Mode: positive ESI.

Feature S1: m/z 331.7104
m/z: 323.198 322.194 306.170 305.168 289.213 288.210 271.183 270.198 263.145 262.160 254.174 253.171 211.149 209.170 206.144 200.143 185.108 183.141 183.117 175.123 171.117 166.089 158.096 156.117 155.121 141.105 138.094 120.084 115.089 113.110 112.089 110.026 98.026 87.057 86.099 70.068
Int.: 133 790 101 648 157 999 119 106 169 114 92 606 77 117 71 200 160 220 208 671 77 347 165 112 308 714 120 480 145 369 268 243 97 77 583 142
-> No annotation. tR 3.5 min.

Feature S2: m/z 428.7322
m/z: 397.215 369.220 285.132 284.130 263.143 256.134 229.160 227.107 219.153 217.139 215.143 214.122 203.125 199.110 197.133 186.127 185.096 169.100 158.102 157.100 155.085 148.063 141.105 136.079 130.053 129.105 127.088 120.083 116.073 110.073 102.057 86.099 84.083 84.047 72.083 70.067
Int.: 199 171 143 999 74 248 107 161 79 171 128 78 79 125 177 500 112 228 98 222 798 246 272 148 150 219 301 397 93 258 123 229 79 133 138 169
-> Small ions: 127.088 C6H11N2O+. tR 3.0 min.

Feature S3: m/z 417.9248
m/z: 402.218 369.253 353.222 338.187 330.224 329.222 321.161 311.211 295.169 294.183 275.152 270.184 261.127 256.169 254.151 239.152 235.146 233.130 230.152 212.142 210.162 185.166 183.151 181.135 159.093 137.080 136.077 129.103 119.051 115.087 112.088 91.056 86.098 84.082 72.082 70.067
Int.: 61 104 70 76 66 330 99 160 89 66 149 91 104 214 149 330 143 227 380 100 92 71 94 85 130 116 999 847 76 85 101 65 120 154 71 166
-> Small ions: 115.087 C5H11N2O+, 84.082 C5H10N+. Often a marker: 84.082 (lysine or pipecolate immonium); isomers are possible. tR 3.5 min.

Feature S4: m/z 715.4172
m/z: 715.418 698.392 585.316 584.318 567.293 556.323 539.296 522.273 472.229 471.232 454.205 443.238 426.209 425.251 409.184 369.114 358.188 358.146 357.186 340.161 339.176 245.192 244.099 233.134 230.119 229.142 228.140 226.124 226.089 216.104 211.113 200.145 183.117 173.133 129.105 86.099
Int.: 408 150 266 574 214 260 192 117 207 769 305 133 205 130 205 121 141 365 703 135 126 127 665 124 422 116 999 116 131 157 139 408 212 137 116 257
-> Losses from the precursor: NH3 to 698.392. Small ions: 173.133 C13H17+. tR 3.4 min.

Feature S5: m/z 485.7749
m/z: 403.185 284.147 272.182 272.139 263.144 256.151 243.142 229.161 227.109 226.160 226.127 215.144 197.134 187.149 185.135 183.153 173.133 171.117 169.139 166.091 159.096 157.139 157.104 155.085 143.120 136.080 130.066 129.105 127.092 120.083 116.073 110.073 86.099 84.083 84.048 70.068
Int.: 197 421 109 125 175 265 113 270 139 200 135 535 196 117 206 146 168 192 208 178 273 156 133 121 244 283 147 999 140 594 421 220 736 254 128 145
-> Small ions: 173.133 C13H17+, 171.117 C13H15+, 130.066 C9H8N+. tR 3.4 min.

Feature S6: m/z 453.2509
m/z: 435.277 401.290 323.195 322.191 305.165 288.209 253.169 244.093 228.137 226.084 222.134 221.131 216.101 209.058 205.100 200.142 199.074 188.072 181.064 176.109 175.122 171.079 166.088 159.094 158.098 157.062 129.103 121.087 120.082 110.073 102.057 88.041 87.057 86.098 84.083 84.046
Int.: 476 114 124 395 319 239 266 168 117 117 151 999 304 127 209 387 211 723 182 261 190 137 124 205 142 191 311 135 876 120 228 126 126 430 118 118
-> Small ions: 166.088 C9H12NO2+, 158.098 C11H12N+. tR 3.5 min.

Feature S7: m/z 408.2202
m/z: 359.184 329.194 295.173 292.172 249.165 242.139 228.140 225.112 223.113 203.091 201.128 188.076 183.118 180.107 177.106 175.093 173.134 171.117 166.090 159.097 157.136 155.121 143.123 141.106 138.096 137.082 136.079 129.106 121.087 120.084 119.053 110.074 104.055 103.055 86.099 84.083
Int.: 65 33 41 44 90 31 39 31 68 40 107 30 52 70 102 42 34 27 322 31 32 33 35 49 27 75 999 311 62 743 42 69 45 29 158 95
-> Ranked ion formulas (unconfirmed): C22H34NO4S+, score 0.40. tR 3.4 min.

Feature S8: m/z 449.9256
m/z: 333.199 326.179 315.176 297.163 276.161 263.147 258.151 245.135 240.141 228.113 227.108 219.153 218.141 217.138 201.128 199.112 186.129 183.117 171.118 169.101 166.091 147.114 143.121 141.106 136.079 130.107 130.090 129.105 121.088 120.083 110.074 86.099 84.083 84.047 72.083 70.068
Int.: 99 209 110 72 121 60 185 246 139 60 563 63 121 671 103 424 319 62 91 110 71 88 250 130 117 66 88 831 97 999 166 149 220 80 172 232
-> Small ions: 171.118 C13H15+, 169.101 C13H13+. tR 3.4 min.

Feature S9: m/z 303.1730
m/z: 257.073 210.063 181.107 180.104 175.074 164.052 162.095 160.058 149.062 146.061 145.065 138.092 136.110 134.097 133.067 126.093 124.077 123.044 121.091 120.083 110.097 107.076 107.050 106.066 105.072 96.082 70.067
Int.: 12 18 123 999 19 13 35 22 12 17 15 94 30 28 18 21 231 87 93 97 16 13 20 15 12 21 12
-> Small ions: 138.092 C8H12NO+, 124.077 C7H10NO+. tR 3.6 min.

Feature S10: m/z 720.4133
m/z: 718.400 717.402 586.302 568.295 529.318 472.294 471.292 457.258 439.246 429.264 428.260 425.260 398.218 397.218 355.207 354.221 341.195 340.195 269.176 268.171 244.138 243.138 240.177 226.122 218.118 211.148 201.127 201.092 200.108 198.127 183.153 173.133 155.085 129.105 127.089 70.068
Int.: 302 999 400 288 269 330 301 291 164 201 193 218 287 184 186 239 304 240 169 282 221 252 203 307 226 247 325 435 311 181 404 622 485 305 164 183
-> Small ions: 173.133 C13H17+, 155.085 C12H11+. tR 3.5 min.

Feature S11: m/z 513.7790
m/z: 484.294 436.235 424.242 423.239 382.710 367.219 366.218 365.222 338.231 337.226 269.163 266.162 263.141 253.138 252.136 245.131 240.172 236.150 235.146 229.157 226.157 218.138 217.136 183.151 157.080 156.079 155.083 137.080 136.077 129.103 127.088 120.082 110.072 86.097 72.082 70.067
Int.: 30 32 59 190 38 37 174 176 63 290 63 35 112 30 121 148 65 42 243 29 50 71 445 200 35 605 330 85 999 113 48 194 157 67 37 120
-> Small ions: 86.097 C5H12N+. tR 3.5 min.

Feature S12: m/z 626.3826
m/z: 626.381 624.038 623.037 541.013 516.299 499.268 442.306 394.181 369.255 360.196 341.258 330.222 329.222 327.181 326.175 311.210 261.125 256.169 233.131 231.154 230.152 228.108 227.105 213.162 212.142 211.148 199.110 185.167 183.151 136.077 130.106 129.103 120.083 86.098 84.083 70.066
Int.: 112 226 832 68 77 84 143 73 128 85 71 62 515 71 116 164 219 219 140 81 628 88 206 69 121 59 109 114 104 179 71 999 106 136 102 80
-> No annotation. tR 3.5 min.

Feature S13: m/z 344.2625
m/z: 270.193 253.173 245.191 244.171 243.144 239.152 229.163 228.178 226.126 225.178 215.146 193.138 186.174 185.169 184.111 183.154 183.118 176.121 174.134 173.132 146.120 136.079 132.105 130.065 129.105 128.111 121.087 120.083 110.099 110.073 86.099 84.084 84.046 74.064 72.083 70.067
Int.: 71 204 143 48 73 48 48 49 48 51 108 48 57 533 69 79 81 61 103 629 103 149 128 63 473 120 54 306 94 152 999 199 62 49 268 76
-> Small ions: 130.065 C9H8N+. tR 3.2 min.

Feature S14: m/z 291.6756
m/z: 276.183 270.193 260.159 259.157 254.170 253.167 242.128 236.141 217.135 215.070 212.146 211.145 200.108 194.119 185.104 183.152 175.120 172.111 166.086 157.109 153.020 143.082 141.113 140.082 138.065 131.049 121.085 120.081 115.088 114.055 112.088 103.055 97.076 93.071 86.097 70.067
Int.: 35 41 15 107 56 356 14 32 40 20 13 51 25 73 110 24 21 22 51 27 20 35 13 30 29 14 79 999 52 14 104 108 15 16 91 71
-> Small ions: 86.097 C5H12N+. tR 3.6 min.

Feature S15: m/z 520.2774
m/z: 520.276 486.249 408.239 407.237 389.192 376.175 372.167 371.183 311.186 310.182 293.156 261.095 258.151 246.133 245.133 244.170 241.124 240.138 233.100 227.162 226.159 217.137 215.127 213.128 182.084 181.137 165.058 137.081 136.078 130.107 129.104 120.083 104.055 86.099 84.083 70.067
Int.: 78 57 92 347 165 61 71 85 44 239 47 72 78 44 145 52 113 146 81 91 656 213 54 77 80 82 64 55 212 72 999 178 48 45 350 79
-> The ion is C25H38N5O7+. This scan alone may not settle the call. Much of the strong signal is not assigned to this ion. tR 3.0 min.

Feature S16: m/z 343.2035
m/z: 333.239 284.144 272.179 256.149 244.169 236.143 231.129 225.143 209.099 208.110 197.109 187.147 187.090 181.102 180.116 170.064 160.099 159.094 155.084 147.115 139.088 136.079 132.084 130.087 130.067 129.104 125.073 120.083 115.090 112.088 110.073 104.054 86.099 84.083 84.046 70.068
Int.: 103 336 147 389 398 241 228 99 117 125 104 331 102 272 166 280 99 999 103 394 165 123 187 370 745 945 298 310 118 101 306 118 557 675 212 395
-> Small ions: 139.088 C7H11N2O+, 130.087 C6H12NO2+. tR 2.9 min.

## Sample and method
Sample origin: Mus musculus
Mass spectrometer: impact
Method: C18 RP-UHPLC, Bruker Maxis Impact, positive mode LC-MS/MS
Keywords: GNPS, Metabolomics, mus musculus
Repository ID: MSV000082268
